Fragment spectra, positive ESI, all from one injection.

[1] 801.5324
84.081 16 C5H10N+; 102.092 10 C5H12NO+; 201.124 100 C9H17N2O3+; 283.128 41 C13H19N2O5+; 301.139 66; 301.285 13 C17H37N2O2+; 501.255 13 C22H37N4O9+; 501.401 11 C26H53N4O5+; 799.515 12; 801.531 47 C39H73N6O11+ (precursor)
Result: Ion formula probably C39H73N6O11+. Confidence 0.53. Retention 11.2 min.

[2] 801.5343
84.081 14 C5H10N+; 201.123 100 C9H17N2O3+; 202.125 12; 283.129 39; 301.140 67; 301.285 16 C17H37N2O2+; 501.256 16 C22H37N4O9+; 501.401 11 C26H53N4O5+; 799.519 14; 801.532 56 C39H73N6O11+ (precursor)
Result: Ion formula probably C39H73N6O11+. Confidence 0.53. Retention 11.2 min.

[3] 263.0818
136.931 13; 140.049 10 C10H6N+; 154.942 5; 167.060 100 C11H7N2+ (loss of C5H4O2); 168.064 10; 185.071 52; 186.075 7; 195.056 11; 213.066 11 C12H9N2O2+ (loss of C4H2); 263.081 61 C16H11N2O2+ (precursor)
Result: [M+H]+ of C16H10N2O2; best candidate, uncertain: furan-2-yl(9H-pyrido[3,4-b]indol-1-yl)methanone, O=C(c1ccco1)c1nccc2c1[nH]c1ccccc12. Confidence 0.66. Retention 11.2 min.
Candidates for C16H10N2O2 [M+H]+, with the chance of each: furan-2-yl(9H-pyrido[3,4-b]indol-1-yl)methanone, O=C(c1ccco1)c1nccc2c1[nH]c1ccccc12 (66%); furan-2-yl(pyrrolo[1,2-a]quinoxalin-4-yl)methanone, O=C(c1ccco1)c1nc2ccccc2n2cccc12 (3%); other (31%)

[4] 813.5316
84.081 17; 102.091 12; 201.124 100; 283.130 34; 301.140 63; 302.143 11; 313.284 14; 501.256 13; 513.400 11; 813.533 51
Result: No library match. No confident formula. By mass alone: 102.091 C5H12NO+, 84.081 C5H10N+. Retention 11.3 min.

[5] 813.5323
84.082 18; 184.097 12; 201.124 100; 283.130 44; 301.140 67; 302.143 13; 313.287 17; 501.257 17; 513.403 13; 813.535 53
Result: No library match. No confident formula. Retention 11.3 min.

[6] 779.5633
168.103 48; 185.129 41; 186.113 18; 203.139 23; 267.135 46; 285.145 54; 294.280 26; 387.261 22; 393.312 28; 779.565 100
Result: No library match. No confident formula. Retention 11.3 min.

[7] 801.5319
84.081 15 C5H10N+; 184.097 14 C9H14NO3+; 201.123 100 C9H17N2O3+; 283.128 41 C13H19N2O5+; 301.139 67; 301.285 18 C17H37N2O2+; 302.143 11; 501.255 18 C22H37N4O9+; 501.403 14; 801.535 60 C39H73N6O11+ (precursor)
Result: Ion formula probably C39H73N6O11+. Confidence 0.53. Retention 11.3 min.

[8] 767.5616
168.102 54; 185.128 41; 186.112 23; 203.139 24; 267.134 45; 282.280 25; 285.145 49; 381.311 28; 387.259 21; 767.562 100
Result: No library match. No confident formula. Retention 11.4 min.

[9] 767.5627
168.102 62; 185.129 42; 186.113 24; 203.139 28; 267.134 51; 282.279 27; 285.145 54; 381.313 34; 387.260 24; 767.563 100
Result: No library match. No confident formula. Retention 11.5 min.

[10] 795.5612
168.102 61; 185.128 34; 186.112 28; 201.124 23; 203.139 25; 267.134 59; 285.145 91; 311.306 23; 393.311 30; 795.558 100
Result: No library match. No confident formula. Retention 11.5 min.

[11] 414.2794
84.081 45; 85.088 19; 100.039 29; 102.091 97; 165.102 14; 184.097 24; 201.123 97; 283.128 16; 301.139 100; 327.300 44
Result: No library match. No confident formula. By mass alone: 100.039 C4H6NO2+, 84.081 C5H10N+. Retention 11.6 min.

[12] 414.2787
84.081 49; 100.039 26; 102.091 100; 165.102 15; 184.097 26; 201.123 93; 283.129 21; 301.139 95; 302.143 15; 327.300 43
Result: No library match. No confident formula. By mass alone: 102.091 C5H12NO+, 100.039 C4H6NO2+, 84.081 C5H10N+. Retention 11.7 min.

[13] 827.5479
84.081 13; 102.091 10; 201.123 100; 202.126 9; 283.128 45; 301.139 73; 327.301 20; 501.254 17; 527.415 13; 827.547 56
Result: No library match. No confident formula. By mass alone: 102.091 C5H12NO+, 84.081 C5H10N+. Retention 11.7 min.

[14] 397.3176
70.065 14 C4H8N+; 84.081 23 C5H10N+; 100.040 19 C4H6NO2+; 102.092 21 C5H12NO+; 116.071 23 C5H10NO2+; 158.093 20 C6H12N3O2+; 168.102 24 C9H14NO2+; 285.146 13; 315.302 14 C18H39N2O2+ (loss of C3H2N2O); 397.317 100 C21H41N4O3+ (precursor)
Result: Likely formula C21H40N4O3 ([M+H]+, ion C21H41N4O3+). Confidence 0.90. Retention 11.7 min.

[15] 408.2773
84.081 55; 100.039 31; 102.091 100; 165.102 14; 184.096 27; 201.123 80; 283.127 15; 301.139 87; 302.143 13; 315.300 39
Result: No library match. No confident formula. By mass alone: 102.091 C5H12NO+, 100.039 C4H6NO2+, 84.081 C5H10N+. Retention 11.8 min.

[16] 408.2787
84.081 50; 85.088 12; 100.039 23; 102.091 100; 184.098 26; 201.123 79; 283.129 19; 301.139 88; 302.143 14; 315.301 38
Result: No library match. No confident formula. By mass alone: 102.091 C5H12NO+, 100.039 C4H6NO2+, 84.081 C5H10N+. Retention 11.8 min.

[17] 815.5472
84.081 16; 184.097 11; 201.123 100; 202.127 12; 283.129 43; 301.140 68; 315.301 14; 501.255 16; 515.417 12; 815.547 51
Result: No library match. No confident formula. By mass alone: 84.081 C5H10N+. Retention 11.8 min.

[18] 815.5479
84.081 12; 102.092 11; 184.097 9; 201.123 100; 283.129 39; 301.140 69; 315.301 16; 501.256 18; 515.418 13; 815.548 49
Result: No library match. No confident formula. By mass alone: 102.092 C5H12NO+, 84.081 C5H10N+. Retention 11.8 min.

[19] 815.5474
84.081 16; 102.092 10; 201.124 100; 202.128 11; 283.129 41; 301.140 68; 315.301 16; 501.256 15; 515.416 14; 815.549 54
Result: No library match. No confident formula. By mass alone: 102.092 C5H12NO+, 84.081 C5H10N+. Retention 11.9 min.

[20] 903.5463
216.063 4 C5H15NO6P+; 280.264 5 C18H34NO+; 311.258 70 C19H35O3+; 312.262 14; 434.267 4; 452.277 100; 453.281 22; 903.546 12 C42H85N2O14P2+ (precursor)
Result: Ion formula probably C42H85N2O14P2+. Confidence 0.82. Retention 11.9 min.

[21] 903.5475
280.263 5 C18H34NO+; 311.258 70 C19H35O3+; 312.261 14; 434.266 4 C21H41NO6P+; 452.276 100 C21H43NO7P+; 453.279 22; 903.544 12 C42H85N2O14P2+ (precursor)
Result: Ion formula probably C42H85N2O14P2+. Confidence 0.82. Retention 11.9 min.

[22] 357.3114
84.081 85 C5H10N+; 85.085 6; 102.091 5 C5H12NO+; 129.102 27 C6H13N2O+; 130.086 36 C6H12NO2+; 147.113 8 C6H15N2O2+; 357.311 100 C20H41N2O3+ (precursor)
Result: Likely formula C20H40N2O3 ([M+H]+, ion C20H41N2O3+). Class: Carboxylic acids and derivatives. Confidence 0.98. Retention 12.0 min.
Candidates for C20H40N2O3 [M+H]+, with the chance of each: N6-myristoyl lysine, CCCCCCCCCCCCCC(=O)NCCCCC(N)C(=O)O (13%); Lys-C14:0, CCCCCCCCCCCCCC(=O)NC(CCCCN)C(=O)O (13%); other (74%)

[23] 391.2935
86.096 68 C5H12N+; 100.039 57 C4H6NO2+; 155.010 20; 168.101 100 C9H14NO2+; 185.128 42 C9H17N2O2+; 203.139 26 C9H19N2O3+; 285.145 43; 382.289 19; 387.258 22; 391.293 40 C21H40N2NaO3+ (precursor)
Result: Likely formula C21H40N2O3 ([M+Na]+, ion C21H40N2NaO3+). This ion alone may not settle the call. Confidence 0.85. Retention 12.0 min.

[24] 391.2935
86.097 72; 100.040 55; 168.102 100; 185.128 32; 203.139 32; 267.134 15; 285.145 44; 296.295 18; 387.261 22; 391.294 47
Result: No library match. Ranked ion formulas (unconfirmed): C23H39N2O3+ (59% of fragment height). By mass alone: 100.040 C4H6NO2+, 86.097 C5H12N+. Retention 12.0 min.

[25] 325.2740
81.070 7 C6H9+; 83.086 7 C6H11+; 95.087 6; 97.101 5 C7H13+; 121.102 6 C9H13+; 325.274 100 C20H37O3+ (precursor)
Result: Likely formula C20H36O3 ([M+H]+, ion C20H37O3+). Confidence 0.72. Retention 12.0 min.

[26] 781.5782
168.102 45 C9H14NO2+; 185.129 35 C9H17N2O2+; 186.113 18 C9H16NO3+; 203.139 25 C9H19N2O3+; 267.134 39; 285.145 47; 296.296 27 C19H38NO+; 387.261 23 C18H35N4O5+; 395.328 30 C23H43N2O3+; 781.579 100 C41H77N6O8+ (precursor)
Result: Likely formula C41H76N6O8 ([M+H]+, ion C41H77N6O8+). Confidence 0.83. Retention 12.0 min.
Candidates for C41H76N6O8 [M+H]+, with the chance of each: CCCCCCCCCCCCCC(=O)NCCCCCNC(=O)CCC(=O)NCCCCCNC(=O)CCC(=O)NCCCCCNC(=O)CCC(=O)O (in silico) (20%); other (80%)

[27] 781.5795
168.102 48 C9H14NO2+; 185.128 47 C9H17N2O2+; 203.139 24 C9H19N2O3+; 267.133 57 C13H19N2O4+; 285.144 63 C13H21N2O5+; 296.294 30 C19H38NO+; 313.320 18 C19H41N2O+; 387.259 28 C18H35N4O5+; 395.326 36 C23H43N2O3+; 781.577 100 C41H77N6O8+ (precursor)
Result: Likely formula C41H76N6O8 ([M+H]+, ion C41H77N6O8+). Confidence 0.83. Retention 12.0 min.
Candidates for C41H76N6O8 [M+H]+, with the chance of each: CCCCCCCCCCCCCC(=O)NCCCCCNC(=O)CCC(=O)NCCCCCNC(=O)CCC(=O)NCCCCCNC(=O)CCC(=O)O (in silico) (20%); other (80%)

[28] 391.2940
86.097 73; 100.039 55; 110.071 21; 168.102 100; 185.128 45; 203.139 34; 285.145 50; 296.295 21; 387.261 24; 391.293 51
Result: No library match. No confident formula. By mass alone: 100.039 C4H6NO2+, 86.097 C5H12N+. Retention 12.1 min.

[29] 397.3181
70.066 19 C4H8N+; 84.081 28 C5H10N+; 86.097 43 C5H12N+; 100.040 36 C4H6NO2+; 102.091 20 C5H12NO+; 158.093 18 C6H12N3O2+; 168.102 52 C9H14NO2+; 185.128 21 C9H17N2O2+; 285.145 33; 397.318 100 C21H41N4O3+ (precursor)
Result: Likely formula C21H40N4O3 ([M+H]+, ion C21H41N4O3+). Confidence 0.89. Retention 12.1 min.

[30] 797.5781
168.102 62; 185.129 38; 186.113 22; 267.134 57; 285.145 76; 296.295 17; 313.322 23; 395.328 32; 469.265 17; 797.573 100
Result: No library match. No confident formula. Retention 12.1 min.

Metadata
The study covers: Burkholderia thailandensis E264, Vibrio coralliilyticus, Pseudoalteromonas
Acquired on: impact II
Preparation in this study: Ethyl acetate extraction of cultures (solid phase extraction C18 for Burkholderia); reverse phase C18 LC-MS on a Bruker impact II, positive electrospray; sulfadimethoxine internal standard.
Extract: dried (lyophilized) material
Material: bacterial culture from coral isolate
MassIVE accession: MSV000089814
